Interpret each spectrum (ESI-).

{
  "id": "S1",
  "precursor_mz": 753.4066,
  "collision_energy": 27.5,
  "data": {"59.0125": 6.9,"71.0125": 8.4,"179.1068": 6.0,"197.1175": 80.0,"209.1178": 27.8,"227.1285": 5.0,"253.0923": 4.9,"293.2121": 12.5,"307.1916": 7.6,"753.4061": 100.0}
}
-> Tentative composition C39H61O14-.
Peak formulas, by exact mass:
- 179.1068 C11H15O2-
- 197.1175 C11H17O3-
- 209.1178 C12H17O3-
- 227.1285 C12H19O4-
- 253.0923 C9H17O8-
- 293.2121 C18H29O3-
- 307.1916 C18H27O4-
- 753.4061 C39H61O14- precursor

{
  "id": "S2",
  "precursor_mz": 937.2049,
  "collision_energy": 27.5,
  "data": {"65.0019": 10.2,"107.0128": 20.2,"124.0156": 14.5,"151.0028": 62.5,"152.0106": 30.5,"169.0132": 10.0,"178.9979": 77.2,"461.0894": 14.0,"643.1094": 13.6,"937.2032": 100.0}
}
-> Tentative composition C44H41O23-.
Peak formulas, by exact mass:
- 124.0156 C6H4O3-•
- 152.0106 C7H4O4-•
- 169.0132 C7H5O5-
- 461.0894 C25H17O9-
- 643.1094 C33H23O14-
- 937.2032 C44H41O23- precursor

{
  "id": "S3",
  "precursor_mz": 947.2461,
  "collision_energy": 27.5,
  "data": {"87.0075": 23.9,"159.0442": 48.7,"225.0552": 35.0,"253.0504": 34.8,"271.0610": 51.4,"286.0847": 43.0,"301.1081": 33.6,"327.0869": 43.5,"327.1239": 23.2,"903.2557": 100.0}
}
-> Tentative composition C43H47O24-.
Peak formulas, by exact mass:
- 159.0442 C10H7O2-
- 225.0552 C14H9O3-
- 253.0504 C15H9O4-
- 271.0610 C15H11O5-
- 286.0847 C16H14O5-•
- 301.1081 C17H17O5-
- 327.0869 C18H15O6-
- 327.1239 C19H19O5-
- 903.2557 C42H47O22- loss of CO2

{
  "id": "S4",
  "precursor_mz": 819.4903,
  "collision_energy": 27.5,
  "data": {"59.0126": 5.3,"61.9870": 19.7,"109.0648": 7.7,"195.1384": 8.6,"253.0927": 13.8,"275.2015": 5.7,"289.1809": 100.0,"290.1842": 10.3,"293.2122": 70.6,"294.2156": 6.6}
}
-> Tentative composition C45H71O13-.
Peak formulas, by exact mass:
- 195.1384 C12H19O2-
- 253.0927 C9H17O8-
- 275.2015 C18H27O2-
- 289.1809 C18H25O3-
- 293.2122 C18H29O3-

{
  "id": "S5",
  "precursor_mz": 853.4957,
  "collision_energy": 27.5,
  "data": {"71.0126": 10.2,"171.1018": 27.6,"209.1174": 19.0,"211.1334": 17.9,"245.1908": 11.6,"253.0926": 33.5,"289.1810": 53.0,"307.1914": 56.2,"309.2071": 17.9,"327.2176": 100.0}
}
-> Tentative composition C45H73O15-.
Peak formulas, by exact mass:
- 171.1018 C9H15O3-
- 209.1174 C12H17O3-
- 211.1334 C12H19O3-
- 245.1908 C17H25O-
- 253.0926 C9H17O8-
- 289.1810 C18H25O3-
- 307.1914 C18H27O4-
- 309.2071 C18H29O4-
- 327.2176 C18H31O5-

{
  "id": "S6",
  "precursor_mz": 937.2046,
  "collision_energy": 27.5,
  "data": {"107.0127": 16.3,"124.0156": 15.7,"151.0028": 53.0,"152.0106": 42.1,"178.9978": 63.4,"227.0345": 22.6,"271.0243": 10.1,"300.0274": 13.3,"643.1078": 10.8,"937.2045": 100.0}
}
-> Tentative composition C44H41O23-.
Peak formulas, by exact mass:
- 124.0156 C6H4O3-•
- 152.0106 C7H4O4-•
- 227.0345 C13H7O4-
- 300.0274 C15H8O7-•
- 643.1078 C33H23O14-
- 937.2045 C44H41O23- precursor

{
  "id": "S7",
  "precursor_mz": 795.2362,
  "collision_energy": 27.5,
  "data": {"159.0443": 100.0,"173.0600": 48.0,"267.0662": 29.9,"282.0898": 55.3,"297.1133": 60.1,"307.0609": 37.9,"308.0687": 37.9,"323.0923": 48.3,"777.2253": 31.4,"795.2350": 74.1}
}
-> Losses from the precursor: H2O to 777.2253. Formula: undetermined. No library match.

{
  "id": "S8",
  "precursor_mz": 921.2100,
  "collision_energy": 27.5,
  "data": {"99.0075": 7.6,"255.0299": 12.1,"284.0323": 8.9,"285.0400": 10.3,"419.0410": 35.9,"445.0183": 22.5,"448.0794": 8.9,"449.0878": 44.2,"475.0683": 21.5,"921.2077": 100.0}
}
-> Tentative composition C44H41O22-.
Peak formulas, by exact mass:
- 284.0323 C15H8O6-•
- 285.0400 C15H9O6-
- 448.0794 C24H16O9-•
- 449.0878 C24H17O9-
- 475.0683 C25H15O10-
- 921.2077 C44H41O22- precursor

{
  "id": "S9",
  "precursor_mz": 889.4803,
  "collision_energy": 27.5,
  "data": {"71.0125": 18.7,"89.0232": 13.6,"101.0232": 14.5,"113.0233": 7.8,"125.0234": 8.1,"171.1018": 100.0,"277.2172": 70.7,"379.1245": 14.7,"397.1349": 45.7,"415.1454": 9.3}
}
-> Tentative composition C44H73O18-.
Peak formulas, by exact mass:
- 125.0234 C6H5O3-
- 171.1018 C9H15O3-
- 277.2172 C18H29O2-
- 379.1245 C15H23O11-
- 397.1349 C15H25O12-
- 415.1454 C15H27O13-

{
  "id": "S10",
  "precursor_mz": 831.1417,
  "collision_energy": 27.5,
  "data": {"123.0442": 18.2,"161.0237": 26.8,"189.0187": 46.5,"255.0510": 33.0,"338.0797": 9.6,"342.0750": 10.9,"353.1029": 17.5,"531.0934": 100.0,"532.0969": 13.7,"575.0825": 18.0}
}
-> Tentative composition C40H31O20-.
Peak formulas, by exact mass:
- 123.0442 C7H7O2-
- 161.0237 C9H5O3-
- 255.0510 C11H11O7-
- 342.0750 C18H14O7-•
- 353.1029 C20H17O6-
- 531.0934 C28H19O11-
- 575.0825 C29H19O13-

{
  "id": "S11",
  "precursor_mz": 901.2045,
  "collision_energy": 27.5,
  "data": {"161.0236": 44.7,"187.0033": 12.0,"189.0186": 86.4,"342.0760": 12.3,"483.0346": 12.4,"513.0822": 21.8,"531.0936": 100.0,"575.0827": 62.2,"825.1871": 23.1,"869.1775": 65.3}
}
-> Tentative composition C41H41O23-.
Peak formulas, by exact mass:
- 161.0236 C9H5O3-
- 513.0822 C28H17O10-
- 531.0936 C28H19O11-
- 575.0827 C29H19O13-
- 825.1871 C39H37O20- loss of C2H4O3
- 869.1775 C40H37O22- loss of CH4O

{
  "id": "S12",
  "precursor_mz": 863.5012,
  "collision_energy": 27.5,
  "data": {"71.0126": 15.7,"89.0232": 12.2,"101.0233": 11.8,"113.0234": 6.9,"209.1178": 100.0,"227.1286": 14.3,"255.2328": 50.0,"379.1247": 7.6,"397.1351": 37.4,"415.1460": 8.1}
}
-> Tentative composition C43H75O17-.
Peak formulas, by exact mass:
- 209.1178 C12H17O3-
- 227.1286 C12H19O4-
- 255.2328 C16H31O2-
- 379.1247 C15H23O11-
- 397.1351 C15H25O12-
- 415.1460 C15H27O13-

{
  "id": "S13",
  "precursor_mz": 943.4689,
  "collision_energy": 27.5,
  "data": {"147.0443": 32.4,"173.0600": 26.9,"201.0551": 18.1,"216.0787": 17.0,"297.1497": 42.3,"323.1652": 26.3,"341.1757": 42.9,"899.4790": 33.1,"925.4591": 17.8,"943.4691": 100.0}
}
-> Losses from the precursor: H2O to 925.4591, CO2 to 899.4790. Formula: undetermined. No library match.

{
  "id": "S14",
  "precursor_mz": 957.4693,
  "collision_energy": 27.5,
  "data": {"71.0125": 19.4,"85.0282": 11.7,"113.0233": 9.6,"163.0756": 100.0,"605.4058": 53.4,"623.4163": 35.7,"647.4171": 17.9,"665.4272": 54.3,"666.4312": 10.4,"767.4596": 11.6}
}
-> Tentative composition C47H73O20-.
Peak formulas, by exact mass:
- 163.0756 C10H11O2-
- 605.4058 C35H57O8-
- 623.4163 C35H59O9-
- 647.4171 C37H59O9-
- 665.4272 C37H61O10-
- 767.4596 C41H67O13-

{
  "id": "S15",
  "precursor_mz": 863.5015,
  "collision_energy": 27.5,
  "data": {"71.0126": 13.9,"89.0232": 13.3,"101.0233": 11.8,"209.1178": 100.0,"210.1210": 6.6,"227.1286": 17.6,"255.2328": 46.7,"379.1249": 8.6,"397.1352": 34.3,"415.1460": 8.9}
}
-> Tentative composition C43H75O17-.
Peak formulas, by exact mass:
- 209.1178 C12H17O3-
- 227.1286 C12H19O4-
- 255.2328 C16H31O2-
- 379.1249 C15H23O11-
- 397.1352 C15H25O12-
- 415.1460 C15H27O13-

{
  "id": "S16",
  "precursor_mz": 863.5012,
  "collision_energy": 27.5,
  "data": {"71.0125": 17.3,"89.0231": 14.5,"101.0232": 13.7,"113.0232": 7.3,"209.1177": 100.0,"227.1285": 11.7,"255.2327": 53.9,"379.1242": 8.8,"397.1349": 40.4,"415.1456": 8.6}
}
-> Tentative composition C43H75O17-.
Peak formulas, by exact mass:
- 209.1177 C12H17O3-
- 227.1285 C12H19O4-
- 255.2327 C16H31O2-
- 379.1242 C15H23O11-
- 397.1349 C15H25O12-
- 415.1456 C15H27O13-

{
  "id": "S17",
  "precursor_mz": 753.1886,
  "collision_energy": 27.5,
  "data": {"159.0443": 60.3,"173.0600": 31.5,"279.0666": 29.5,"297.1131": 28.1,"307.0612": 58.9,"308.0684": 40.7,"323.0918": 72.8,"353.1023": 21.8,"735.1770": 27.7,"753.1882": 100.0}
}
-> Tentative composition C33H37O20-.
Peak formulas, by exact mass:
- 159.0443 C10H7O2-
- 173.0600 C11H9O2-
- 279.0666 C17H11O4-
- 297.1131 C18H17O4-
- 307.0612 C18H11O5-
- 308.0684 C18H12O5-•
- 323.0918 C19H15O5-
- 353.1023 C20H17O6-
- 735.1770 C33H35O19- loss of H2O
- 753.1882 C33H37O20- precursor

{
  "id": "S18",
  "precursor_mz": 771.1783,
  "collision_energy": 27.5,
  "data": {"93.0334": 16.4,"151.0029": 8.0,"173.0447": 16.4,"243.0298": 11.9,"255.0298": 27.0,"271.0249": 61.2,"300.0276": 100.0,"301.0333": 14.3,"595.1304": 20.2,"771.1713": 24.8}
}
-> [M-H]- of C36H36O19; a weak lead is CC1OC(Oc2c(-c3ccc(O)c(O)c3)oc3cc(O)cc(O)c3c2=O)C(OC2OC(COC(=O)C=Cc3ccc(O)c(O)c3)C(O)C(O)C2O)C(O)C1O or something close to it. Class: Flavonoids.
Peak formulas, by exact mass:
- 173.0447 C7H9O5-
- 243.0298 C13H7O5-
- 300.0276 C15H8O7-•
- 595.1304 C26H27O16-
- 771.1713 C36H35O19- precursor

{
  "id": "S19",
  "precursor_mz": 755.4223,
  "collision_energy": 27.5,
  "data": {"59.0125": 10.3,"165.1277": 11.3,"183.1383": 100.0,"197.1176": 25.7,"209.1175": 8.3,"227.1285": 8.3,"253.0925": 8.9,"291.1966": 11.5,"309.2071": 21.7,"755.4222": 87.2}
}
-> Tentative composition C39H63O14-.
Peak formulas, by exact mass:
- 165.1277 C11H17O-
- 183.1383 C11H19O2-
- 197.1176 C11H17O3-
- 209.1175 C12H17O3-
- 227.1285 C12H19O4-
- 253.0925 C9H17O8-
- 291.1966 C18H27O3-
- 309.2071 C18H29O4-
- 755.4222 C39H63O14- precursor

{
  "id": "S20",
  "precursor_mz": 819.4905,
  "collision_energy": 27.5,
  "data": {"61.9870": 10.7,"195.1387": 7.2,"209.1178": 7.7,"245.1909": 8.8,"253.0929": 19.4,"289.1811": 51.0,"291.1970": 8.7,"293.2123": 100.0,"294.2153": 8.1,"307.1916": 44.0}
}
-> Tentative composition C45H71O13-.
Peak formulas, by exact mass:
- 195.1387 C12H19O2-
- 209.1178 C12H17O3-
- 245.1909 C17H25O-
- 253.0929 C9H17O8-
- 289.1811 C18H25O3-
- 291.1970 C18H27O3-
- 293.2123 C18H29O3-
- 307.1916 C18H27O4-

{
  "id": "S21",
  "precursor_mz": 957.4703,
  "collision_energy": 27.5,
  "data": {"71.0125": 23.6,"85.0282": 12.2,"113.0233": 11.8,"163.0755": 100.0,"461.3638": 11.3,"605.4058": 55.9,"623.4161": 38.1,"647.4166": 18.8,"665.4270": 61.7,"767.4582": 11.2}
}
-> Tentative composition C47H73O20-.
Peak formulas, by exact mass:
- 163.0755 C10H11O2-
- 461.3638 C29H49O4-
- 605.4058 C35H57O8-
- 623.4161 C35H59O9-
- 647.4166 C37H59O9-
- 665.4270 C37H61O10-
- 767.4582 C41H67O13-

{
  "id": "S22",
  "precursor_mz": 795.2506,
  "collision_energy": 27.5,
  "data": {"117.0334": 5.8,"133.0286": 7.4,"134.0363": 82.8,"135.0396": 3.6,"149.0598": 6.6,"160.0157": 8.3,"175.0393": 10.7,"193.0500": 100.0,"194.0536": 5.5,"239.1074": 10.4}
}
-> Tentative composition C40H43O17-.
Peak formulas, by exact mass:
- 133.0286 C8H5O2-
- 134.0363 C8H6O2-•
- 149.0598 C9H9O2-
- 175.0393 C10H7O3-
- 193.0500 C10H9O4-
- 239.1074 C16H15O2-

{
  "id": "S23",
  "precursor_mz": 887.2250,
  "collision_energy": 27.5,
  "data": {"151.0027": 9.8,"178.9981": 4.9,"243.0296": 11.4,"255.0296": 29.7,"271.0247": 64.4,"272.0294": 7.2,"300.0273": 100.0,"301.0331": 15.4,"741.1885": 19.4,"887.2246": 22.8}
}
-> Likely camelliquercetiside C, CC1OC(OCC2OC(Oc3c(-c4ccc(O)c(O)c4)oc4cc(O)cc(O)c4c3=O)C(OC(=O)C=Cc3ccc(O)cc3)C(OC3OCC(O)C(O)C3O)C2O)C(O)C(O)C1O or a close isomer (C41H44O22, [M-H]-). Class: Flavonoids.
Peak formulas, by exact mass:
- 243.0296 C13H7O5-
- 300.0273 C15H8O7-•
- 741.1885 C32H37O20-
- 887.2246 C41H43O22- precursor

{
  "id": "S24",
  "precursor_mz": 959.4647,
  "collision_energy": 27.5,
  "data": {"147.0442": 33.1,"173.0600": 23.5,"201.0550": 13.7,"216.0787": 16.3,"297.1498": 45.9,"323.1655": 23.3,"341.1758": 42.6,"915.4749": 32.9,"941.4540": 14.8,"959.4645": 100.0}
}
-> Losses from the precursor: H2O to 941.4540, CO2 to 915.4749. Formula: undetermined. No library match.

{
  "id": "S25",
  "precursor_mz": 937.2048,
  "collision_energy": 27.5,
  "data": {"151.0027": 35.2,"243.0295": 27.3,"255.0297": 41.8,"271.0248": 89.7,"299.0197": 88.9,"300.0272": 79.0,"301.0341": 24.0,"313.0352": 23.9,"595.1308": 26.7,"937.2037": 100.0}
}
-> Tentative composition C44H41O23-. Class: Flavonoids.
Peak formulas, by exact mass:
- 243.0295 C13H7O5-
- 300.0272 C15H8O7-•
- 313.0352 C16H9O7-
- 595.1308 C26H27O16-
- 937.2037 C44H41O23- precursor

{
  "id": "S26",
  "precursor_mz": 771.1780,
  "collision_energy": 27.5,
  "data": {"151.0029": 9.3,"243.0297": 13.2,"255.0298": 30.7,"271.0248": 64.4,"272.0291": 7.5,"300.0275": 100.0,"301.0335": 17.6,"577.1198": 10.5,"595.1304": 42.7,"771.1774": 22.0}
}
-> [M-H]- of C36H36O19; a weak lead is CC1OC(Oc2c(-c3ccc(O)c(O)c3)oc3cc(O)cc(O)c3c2=O)C(OC2OC(COC(=O)C=Cc3ccc(O)c(O)c3)C(O)C(O)C2O)C(O)C1O or something close to it. Class: Flavonoids.
Peak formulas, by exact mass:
- 243.0297 C13H7O5-
- 300.0275 C15H8O7-•
- 577.1198 C26H25O15-
- 595.1304 C26H27O16-
- 771.1774 C36H35O19- precursor

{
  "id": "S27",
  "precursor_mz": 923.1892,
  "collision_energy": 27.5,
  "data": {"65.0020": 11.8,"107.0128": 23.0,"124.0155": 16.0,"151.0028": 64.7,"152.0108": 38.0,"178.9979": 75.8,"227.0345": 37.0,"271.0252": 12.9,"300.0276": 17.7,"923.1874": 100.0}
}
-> Tentative composition C43H39O23-.
Peak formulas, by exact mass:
- 152.0108 C7H4O4-•
- 227.0345 C13H7O4-
- 300.0276 C15H8O7-•
- 923.1874 C43H39O23- precursor

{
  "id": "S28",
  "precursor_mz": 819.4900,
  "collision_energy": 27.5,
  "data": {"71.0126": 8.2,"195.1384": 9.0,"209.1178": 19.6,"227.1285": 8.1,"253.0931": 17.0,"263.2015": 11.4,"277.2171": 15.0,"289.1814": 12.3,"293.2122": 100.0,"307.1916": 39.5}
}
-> Tentative composition C45H71O13-.
Peak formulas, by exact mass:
- 195.1384 C12H19O2-
- 209.1178 C12H17O3-
- 227.1285 C12H19O4-
- 253.0931 C9H17O8-
- 263.2015 C17H27O2-
- 277.2171 C18H29O2-
- 289.1814 C18H25O3-
- 293.2122 C18H29O3-
- 307.1916 C18H27O4-

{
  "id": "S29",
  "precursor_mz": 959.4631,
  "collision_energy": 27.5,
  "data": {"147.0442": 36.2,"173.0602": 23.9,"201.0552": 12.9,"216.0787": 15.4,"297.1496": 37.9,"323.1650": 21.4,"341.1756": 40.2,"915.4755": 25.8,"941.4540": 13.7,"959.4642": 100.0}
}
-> Losses from the precursor: H2O to 941.4540, CO2 to 915.4755. Formula: undetermined. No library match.

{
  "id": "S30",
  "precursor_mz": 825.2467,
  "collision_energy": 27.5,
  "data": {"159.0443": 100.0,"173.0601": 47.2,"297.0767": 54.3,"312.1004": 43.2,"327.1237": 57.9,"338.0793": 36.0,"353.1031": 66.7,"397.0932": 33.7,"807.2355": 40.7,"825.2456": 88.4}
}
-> Losses from the precursor: H2O to 807.2355. Formula: undetermined. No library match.

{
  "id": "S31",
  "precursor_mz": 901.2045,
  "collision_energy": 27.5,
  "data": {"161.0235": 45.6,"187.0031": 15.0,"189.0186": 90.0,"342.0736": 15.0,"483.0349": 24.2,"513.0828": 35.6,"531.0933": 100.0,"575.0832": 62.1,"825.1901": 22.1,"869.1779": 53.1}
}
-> Tentative composition C41H41O23-.
Peak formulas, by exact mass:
- 161.0235 C9H5O3-
- 342.0736 C18H14O7-•
- 513.0828 C28H17O10-
- 531.0933 C28H19O11-
- 575.0832 C29H19O13-
- 825.1901 C39H37O20- loss of C2H4O3
- 869.1779 C40H37O22- loss of CH4O

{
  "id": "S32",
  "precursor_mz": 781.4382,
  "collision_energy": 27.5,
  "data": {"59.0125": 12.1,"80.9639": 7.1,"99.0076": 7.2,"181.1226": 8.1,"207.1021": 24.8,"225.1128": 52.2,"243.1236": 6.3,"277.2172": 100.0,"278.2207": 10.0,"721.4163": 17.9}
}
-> Tentative composition C41H65O14-.
Peak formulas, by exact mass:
- 181.1226 C11H17O2-
- 207.1021 C12H15O3-
- 225.1128 C12H17O4-
- 243.1236 C12H19O5-
- 277.2172 C18H29O2-
- 721.4163 C39H61O12- loss of C2H4O2

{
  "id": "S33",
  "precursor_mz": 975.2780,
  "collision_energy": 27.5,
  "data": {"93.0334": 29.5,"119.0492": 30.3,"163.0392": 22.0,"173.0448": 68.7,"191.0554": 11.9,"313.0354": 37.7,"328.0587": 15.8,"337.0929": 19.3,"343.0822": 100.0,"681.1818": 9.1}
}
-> Tentative composition C45H51O24-.
Peak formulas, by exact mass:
- 163.0392 C9H7O3-
- 173.0448 C7H9O5-
- 191.0554 C7H11O6-
- 313.0354 C16H9O7-
- 328.0587 C17H12O7-•
- 337.0929 C16H17O8-
- 343.0822 C18H15O7-
- 681.1818 C34H33O15-

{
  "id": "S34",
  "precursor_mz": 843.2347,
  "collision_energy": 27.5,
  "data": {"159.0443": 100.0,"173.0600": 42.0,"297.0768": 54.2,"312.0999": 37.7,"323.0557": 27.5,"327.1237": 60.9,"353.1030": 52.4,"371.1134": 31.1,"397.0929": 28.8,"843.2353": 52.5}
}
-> Tentative composition C40H43O20-.
Peak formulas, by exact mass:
- 159.0443 C10H7O2-
- 173.0600 C11H9O2-
- 297.0768 C17H13O5-
- 312.0999 C18H16O5-•
- 323.0557 C18H11O6-
- 327.1237 C19H19O5-
- 353.1030 C20H17O6-
- 371.1134 C20H19O7-
- 397.0929 C21H17O8-
- 843.2353 C40H43O20- precursor
